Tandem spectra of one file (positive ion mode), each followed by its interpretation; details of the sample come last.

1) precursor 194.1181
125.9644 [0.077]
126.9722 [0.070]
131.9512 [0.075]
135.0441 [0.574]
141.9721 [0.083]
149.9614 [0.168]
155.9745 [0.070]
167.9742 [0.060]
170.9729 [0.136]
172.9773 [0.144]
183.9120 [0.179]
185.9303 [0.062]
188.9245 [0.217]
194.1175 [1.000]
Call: Tentative composition C11H16NO2+. tR 10 s.

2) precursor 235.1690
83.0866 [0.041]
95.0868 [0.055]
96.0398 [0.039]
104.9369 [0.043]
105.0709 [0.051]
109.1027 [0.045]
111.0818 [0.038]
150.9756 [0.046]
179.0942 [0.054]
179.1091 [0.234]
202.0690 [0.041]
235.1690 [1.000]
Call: C15H23O2+; most likely C15H22O2 as [M+H]+. No structure assigned. tR 21 s.

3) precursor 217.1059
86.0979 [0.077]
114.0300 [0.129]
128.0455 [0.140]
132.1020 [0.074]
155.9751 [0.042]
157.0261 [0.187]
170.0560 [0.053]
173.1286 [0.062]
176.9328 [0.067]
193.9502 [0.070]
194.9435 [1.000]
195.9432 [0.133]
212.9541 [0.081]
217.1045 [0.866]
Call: Likely inorganic or metal-containing ion. tR 30 s.

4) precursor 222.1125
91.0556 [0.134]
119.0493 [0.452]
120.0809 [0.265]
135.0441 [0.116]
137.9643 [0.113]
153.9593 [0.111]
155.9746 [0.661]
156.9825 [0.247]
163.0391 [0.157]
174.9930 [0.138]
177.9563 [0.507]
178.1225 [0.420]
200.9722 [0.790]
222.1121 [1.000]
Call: Ion formula C12H16NO3+; adduct and structure open. Much of the strong signal is not assigned to this ion. tR 31 s.

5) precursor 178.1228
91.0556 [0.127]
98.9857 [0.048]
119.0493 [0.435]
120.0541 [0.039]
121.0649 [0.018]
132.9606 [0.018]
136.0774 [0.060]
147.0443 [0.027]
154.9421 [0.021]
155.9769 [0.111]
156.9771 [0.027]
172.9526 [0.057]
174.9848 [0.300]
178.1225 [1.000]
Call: Tentative composition C11H16NO+. tR 31 s.

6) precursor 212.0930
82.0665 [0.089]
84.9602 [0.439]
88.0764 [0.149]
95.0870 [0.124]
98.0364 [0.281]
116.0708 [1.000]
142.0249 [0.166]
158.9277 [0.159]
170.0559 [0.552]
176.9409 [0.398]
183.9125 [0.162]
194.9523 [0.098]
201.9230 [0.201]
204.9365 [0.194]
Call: Small ions: 116.0708 C5H10NO2+, 88.0764 C4H10NO+. tR 32 s.

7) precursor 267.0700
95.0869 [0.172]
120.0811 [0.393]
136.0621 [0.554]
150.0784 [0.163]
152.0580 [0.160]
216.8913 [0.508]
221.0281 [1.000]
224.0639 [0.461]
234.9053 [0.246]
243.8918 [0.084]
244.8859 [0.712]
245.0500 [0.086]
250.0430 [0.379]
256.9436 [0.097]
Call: Mass differences fit NH3 to 250.0430, HNCO to 224.0639, C2H6O to 221.0281. tR 32 s.

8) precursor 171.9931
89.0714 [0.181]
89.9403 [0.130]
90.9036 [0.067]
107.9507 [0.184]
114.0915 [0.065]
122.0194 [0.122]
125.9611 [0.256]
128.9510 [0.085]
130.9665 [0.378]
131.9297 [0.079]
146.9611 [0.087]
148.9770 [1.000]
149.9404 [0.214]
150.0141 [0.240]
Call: Likely inorganic or metal-containing ion. tR 33 s.

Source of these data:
Organism listed for the study: Homo sapiens
Instrument: Q Exactive
Preparation in this study: Soil swab extracts analysed by LC-MS/MS on a Q Exactive; injection blanks and an extraction blank included.
Sample: material: soil beneath corpse left hip; setting: pine forest; health: post rupture; treatment: corpse decomposition; time: 14 days since placement
Dataset: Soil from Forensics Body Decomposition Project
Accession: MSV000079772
